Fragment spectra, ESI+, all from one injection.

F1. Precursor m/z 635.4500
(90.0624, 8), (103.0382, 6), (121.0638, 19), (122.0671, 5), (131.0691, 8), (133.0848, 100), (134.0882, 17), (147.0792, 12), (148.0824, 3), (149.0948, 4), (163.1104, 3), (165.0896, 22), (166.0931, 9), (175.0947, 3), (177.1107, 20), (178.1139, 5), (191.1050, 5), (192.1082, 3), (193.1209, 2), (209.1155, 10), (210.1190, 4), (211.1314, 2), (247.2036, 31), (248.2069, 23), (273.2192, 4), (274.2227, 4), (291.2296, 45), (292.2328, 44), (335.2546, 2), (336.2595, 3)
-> Fragments with one fitting formula: 133.0848 C6H13O3+, 131.0691 C6H11O3+, 121.0638 C8H9O+, 103.0382 C4H7O3+. Often a marker: 133.0848 (polyethylene glycol unit); isomers are possible. Retention time: 14.7 min.

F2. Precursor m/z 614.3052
(105.0691, 2), (107.0483, 2), (133.0638, 53) <C9H9O+>, (135.0794, 94) <C9H11O+>, (173.0947, 48) <C12H13O+>, (179.0689, 3), (191.1053, 4) <C12H15O2+>, (219.0999, 18) <C13H15O3+>, (227.1988, 8) <C14H27O2+>, (267.1359, 8) <C18H19O2+>, (285.1463, 100) <C18H21O3+>, (313.1409, 8) <C19H21O4+>, (325.1773, 15) <C21H25O3+>, (353.1716, 4), (417.2023, 5) <C27H29O4+>, (419.2183, 12) <C27H31O4+>, (457.2341, 4) <C30H33O4+>, (597.2802, 30) <C37H41O7+ (NH3 lost)>
-> [M+NH4]+ of C37H40O7; a weak lead is CC(C)(c1ccc(OCC(O)COc2ccc(Cc3ccc(OCC4CO4)cc3)cc2)cc1)c1ccc(OCC2CO2)cc1 or something close to it. Retention time: 14.8 min.

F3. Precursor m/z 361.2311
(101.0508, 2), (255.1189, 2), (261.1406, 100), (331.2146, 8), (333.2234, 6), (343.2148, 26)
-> Ion formula probably C20H34NaO4+. Another ion of the same compound would help confirm this. Much of the strong signal is not assigned to this ion. Retention time: 14.8 min.

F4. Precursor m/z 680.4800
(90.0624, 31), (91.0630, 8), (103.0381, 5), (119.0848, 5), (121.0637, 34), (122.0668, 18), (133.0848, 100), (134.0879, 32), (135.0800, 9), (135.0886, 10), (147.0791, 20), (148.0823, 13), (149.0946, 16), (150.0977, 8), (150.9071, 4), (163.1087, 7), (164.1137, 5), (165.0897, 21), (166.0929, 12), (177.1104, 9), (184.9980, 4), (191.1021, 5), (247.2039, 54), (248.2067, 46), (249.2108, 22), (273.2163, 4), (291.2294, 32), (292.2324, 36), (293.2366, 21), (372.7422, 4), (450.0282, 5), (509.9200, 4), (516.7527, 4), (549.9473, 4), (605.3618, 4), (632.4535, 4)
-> Fragments with one fitting formula: 149.0946 C10H13O+, 135.0800 C9H11O+, 133.0848 C6H13O3+, 121.0637 C8H9O+, 119.0848 C9H11+. Often a marker: 133.0848 (polyethylene glycol unit); isomers are possible. Retention time: 14.8 min.

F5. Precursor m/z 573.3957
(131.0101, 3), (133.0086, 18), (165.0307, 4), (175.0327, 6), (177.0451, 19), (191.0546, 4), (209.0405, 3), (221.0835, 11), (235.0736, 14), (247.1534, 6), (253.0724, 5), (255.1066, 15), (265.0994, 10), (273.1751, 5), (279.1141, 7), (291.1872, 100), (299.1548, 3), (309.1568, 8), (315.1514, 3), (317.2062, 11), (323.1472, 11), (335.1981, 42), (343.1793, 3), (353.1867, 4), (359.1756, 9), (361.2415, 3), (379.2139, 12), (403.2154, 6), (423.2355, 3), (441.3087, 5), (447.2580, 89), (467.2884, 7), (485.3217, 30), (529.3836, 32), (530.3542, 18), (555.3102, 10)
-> Ion formula probably C31H57O9+. This scan alone may not settle the call. Much of the strong signal is not assigned to this ion. Retention time: 14.8 min.

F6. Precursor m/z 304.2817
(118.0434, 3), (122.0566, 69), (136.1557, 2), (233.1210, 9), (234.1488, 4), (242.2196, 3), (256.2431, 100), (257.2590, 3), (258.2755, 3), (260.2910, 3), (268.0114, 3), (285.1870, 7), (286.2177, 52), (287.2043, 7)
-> Ion formula probably C17H38NO3+. This scan alone may not settle the call. Retention time: 14.9 min.

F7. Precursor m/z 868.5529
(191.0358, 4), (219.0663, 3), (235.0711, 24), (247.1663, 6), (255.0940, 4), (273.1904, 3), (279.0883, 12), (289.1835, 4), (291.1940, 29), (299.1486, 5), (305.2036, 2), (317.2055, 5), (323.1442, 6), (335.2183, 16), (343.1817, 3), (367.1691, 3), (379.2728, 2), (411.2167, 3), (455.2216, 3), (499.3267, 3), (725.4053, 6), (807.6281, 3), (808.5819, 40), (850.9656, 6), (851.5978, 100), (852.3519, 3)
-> Ion formula C43H82NO16+; adduct and structure open. This scan alone may not settle the call. Much of the strong signal is not assigned to this ion. Retention time: 14.9 min.

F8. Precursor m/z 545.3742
(119.0846, 100) <C9H11+>, (121.0638, 28) <C8H9O+>, (133.0634, 10) <C9H9O+>, (133.0848, 74), (146.9800, 4), (147.0793, 7) <C10H11O+>, (165.0895, 54) <C10H13O2+>, (167.1045, 3), (177.1106, 21), (184.0717, 6), (191.1049, 5) <C12H15O2+>, (193.1217, 2), (209.1154, 27) <C12H17O3+>, (221.1370, 3), (247.2036, 19) <C17H27O+>, (271.1517, 12) <C14H23O5+>, (273.2213, 3), (291.2294, 52) <C19H31O2+>, (315.1767, 8) <C16H27O6+>, (335.2549, 7) <C21H35O3+>, (359.2032, 70) <C18H31O7+>, (485.3415, 15)
-> C28H53N2O8+; most likely C28H49NO8 as [M+NH4]+. No structure assigned. Retention time: 14.9 min.
Ranked candidates for C28H49NO8 [M+NH4]+: CCCCCCCCCc1ccc(OCCOCCOCCOCCOCCOCCOC(N)=O)cc1 (in silico), p=0.16 | something else, p=0.84

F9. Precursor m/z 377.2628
(233.1615, 3), (303.2285, 100) <C20H31O2+ (CH7NaO2 lost)>, (303.8529, 6), (307.2010, 26), (331.2473, 16)
-> Ion formula probably C21H38NaO4+. This scan alone may not settle the call. Retention time: 15.0 min.

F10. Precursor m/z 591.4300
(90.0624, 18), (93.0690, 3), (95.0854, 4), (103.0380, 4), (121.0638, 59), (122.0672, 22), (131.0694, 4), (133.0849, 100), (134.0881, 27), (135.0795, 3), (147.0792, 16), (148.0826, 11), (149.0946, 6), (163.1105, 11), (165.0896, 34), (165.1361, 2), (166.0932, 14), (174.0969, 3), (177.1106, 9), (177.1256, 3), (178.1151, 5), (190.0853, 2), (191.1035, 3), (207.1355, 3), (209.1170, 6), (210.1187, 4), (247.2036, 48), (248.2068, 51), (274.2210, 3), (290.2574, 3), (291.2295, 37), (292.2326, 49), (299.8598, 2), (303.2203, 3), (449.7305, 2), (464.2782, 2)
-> Fragments with one fitting formula: 163.1105 C11H15O+, 149.0946 C10H13O+, 133.0849 C6H13O3+, 121.0638 C8H9O+. Often a marker: 133.0849 (polyethylene glycol unit); isomers are possible. Retention time: 15.0 min.

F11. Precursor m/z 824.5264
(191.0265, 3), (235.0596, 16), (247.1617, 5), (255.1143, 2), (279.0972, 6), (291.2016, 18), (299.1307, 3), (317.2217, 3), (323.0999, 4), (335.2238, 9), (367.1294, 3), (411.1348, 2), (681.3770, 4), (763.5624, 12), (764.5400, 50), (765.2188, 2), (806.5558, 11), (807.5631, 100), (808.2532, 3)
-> Ion formula C41H78NO15+; adduct and structure open. This scan alone may not settle the call. Much of the strong signal is not assigned to this ion. Retention time: 15.0 min.

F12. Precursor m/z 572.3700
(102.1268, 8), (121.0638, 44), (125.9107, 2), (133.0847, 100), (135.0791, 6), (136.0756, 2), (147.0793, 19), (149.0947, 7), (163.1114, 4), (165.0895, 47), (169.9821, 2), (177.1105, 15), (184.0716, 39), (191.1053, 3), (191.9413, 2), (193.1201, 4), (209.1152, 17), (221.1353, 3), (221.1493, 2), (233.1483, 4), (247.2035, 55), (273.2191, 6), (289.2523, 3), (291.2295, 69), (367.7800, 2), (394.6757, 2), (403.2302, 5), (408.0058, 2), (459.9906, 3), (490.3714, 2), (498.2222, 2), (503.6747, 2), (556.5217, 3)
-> Fragments with one fitting formula: 149.0947 C10H13O+, 135.0791 C9H11O+, 133.0847 C6H13O3+, 121.0638 C8H9O+, 102.1268 C6H16N+. Often a marker: 133.0847 (polyethylene glycol unit); isomers are possible. Retention time: 15.0 min.

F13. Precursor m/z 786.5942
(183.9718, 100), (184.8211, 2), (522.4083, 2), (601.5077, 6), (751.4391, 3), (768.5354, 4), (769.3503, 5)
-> Ion formula probably C44H85NO8P+. Much of the strong signal is not assigned to this ion. Retention time: 15.0 min.

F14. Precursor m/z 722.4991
(117.0901, 3), (121.0638, 17) <C8H9O+>, (131.0692, 9) <C6H11O3+>, (133.0849, 100) <C6H13O3+>, (135.0793, 4) <C9H11O+>, (147.0793, 17) <C10H11O+>, (149.0948, 7) <C10H13O+>, (163.1102, 6) <C11H15O+>, (165.0897, 18) <C10H13O2+>, (167.1053, 2), (175.0951, 6) <C8H15O4+>, (177.1108, 18) <C8H17O4+>, (184.0720, 4), (191.1049, 6) <C12H15O2+>, (193.1204, 5) <C12H17O2+>, (209.1155, 6) <C12H17O3+>, (211.1311, 3), (247.2036, 49) <C17H27O+>, (273.2193, 7) <C19H29O+>, (289.2503, 4) <C20H33O+>, (291.2296, 65) <C19H31O2+>, (292.2328, 3)
-> [M+NH4]+ of C37H68O12; a weak lead is CCCCCCCCCc1ccc(OCCOCCOCCOCCOCCOCCOCCOCCOCCOCCOCCO)cc1 or something close to it. Likely class: Phenol ethers. Retention time: 15.0 min.
Ranked candidates for C37H68O12 [M+NH4]+: CCCCCCCCCc1ccc(OCCOCCOCCOCCOCCOCCOCCOCCOCCOCCOCCO)cc1, p=0.39 | CCCCCCC(C)(C)c1ccc(OCCOCCOCCOCCOCCOCCOCCOCCOCCOCCOCCO)cc1, p=0.05 | CCC(C)CCC(CC)c1ccc(OCCOCCOCCOCCOCCOCCOCCOCCOCCOCCOCCO)cc1, p=0.05 | CCCCCC(C)(CC)c1ccc(OCCOCCOCCOCCOCCOCCOCCOCCOCCOCCOCCO)cc1, p=0.04 | something else, p=0.47

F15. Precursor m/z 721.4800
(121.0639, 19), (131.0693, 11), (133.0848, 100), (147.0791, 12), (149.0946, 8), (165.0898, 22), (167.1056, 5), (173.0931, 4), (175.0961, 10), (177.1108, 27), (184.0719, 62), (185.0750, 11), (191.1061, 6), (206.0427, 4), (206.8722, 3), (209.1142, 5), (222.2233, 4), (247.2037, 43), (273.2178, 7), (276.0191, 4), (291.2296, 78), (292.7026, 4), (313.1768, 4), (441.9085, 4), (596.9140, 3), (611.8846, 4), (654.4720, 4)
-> Fragments with one fitting formula: 167.1056 C10H15O2+, 149.0946 C10H13O+, 133.0848 C6H13O3+, 131.0693 C6H11O3+, 121.0639 C8H9O+. Often a marker: 133.0848 (polyethylene glycol unit); isomers are possible. Retention time: 15.1 min.

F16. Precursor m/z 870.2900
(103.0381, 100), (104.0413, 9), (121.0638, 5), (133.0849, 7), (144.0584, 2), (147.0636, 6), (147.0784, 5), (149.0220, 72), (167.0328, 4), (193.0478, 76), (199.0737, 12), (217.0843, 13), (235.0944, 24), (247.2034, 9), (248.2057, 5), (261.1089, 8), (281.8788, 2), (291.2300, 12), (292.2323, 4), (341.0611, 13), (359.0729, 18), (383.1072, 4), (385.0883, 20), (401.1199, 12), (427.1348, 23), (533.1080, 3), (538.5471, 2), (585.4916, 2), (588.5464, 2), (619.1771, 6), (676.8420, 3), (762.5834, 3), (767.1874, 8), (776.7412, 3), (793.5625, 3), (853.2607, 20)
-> Fragments with one fitting formula: 133.0849 C6H13O3+, 103.0381 C4H7O3+. Retention time: 15.1 min.

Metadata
Organism: Homo sapiens
MS platform: LTQ Orbitrap Velos
Preparation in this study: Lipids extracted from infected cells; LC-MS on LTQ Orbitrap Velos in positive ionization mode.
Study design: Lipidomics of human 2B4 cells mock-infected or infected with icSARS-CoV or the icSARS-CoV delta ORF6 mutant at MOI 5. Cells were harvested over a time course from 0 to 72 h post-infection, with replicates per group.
Dose: MOI 5
Material: cells
Treatment: icSARS-CoV delta ORF6 mutant infection
Strain: 2B4
Method: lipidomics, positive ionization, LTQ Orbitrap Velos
Time: 72 h post-infection
Data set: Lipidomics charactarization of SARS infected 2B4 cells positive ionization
